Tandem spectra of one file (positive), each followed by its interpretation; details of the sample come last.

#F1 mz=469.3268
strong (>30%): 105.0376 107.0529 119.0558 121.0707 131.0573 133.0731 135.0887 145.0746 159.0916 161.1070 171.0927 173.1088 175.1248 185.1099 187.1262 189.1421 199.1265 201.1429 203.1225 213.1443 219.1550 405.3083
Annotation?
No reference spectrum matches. No confident formula. By mass alone: 161.1070 C10H13N2+, 159.0916 C10H11N2+. Possible markers: 159.0916 (tryptophan immonium). Elutes at 4.0 min.

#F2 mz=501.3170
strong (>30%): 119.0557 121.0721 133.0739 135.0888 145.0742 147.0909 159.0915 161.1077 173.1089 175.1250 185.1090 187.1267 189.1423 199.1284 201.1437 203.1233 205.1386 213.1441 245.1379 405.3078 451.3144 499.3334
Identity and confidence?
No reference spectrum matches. No confident formula. By mass alone: 161.1077 C10H13N2+, 159.0915 C10H11N2+. Possible markers: 159.0915 (tryptophan immonium). Elutes at 4.2 min.

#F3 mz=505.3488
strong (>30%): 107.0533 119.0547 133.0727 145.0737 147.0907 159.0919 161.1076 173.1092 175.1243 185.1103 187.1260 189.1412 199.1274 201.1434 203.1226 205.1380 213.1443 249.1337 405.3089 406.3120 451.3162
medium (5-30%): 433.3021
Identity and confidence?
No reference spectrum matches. No confident formula. Mass differences fit 3 H2O to 451.3162. By mass alone: 161.1076 C10H13N2+, 159.0919 C10H11N2+. Possible markers: 159.0919 (tryptophan immonium). Elutes at 4.2 min.

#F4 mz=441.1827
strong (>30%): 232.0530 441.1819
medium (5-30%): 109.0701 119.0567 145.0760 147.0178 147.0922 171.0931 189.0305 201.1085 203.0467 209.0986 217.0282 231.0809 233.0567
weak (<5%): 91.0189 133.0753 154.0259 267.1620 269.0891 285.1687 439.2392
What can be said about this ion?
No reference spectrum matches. No confident formula. By mass alone: 147.0922 C9H11N2+, 145.0760 C9H9N2+. Elutes at 4.3 min.

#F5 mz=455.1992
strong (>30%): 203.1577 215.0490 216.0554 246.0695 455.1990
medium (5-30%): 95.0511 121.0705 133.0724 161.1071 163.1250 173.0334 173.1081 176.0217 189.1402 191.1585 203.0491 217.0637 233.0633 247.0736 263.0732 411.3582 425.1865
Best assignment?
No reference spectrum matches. No confident formula. By mass alone: 161.1071 C10H13N2+. Elutes at 4.9 min.

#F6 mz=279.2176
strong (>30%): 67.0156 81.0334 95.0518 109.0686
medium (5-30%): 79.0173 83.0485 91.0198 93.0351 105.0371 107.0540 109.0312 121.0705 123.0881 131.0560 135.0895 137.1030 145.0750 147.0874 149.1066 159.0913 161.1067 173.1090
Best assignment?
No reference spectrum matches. No confident formula. Elutes at 5.0 min.

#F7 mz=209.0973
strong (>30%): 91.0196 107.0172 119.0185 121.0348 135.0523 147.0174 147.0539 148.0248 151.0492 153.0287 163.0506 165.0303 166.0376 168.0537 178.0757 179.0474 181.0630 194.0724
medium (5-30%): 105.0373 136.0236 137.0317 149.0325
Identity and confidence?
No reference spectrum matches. No confident formula. Elutes at 5.1 min.

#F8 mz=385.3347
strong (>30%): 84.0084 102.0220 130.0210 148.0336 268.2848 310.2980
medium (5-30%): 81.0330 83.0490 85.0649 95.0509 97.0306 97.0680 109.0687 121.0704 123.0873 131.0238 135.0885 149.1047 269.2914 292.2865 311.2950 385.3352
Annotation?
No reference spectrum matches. No confident formula. By mass alone: 85.0649 C5H9O+, 84.0084 C3H2NO2+, 83.0490 C5H7O+. Elutes at 5.4 min.

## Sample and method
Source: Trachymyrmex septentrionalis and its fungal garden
MS platform: impact HD
Study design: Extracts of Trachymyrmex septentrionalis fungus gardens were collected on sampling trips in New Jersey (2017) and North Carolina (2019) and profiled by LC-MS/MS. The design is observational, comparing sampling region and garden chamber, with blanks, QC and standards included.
Material: fungus garden
Latitude and longitude as deposited: 35.86 N, 78.76 W
Extract: dichloromethane:methanol 2:1
Title: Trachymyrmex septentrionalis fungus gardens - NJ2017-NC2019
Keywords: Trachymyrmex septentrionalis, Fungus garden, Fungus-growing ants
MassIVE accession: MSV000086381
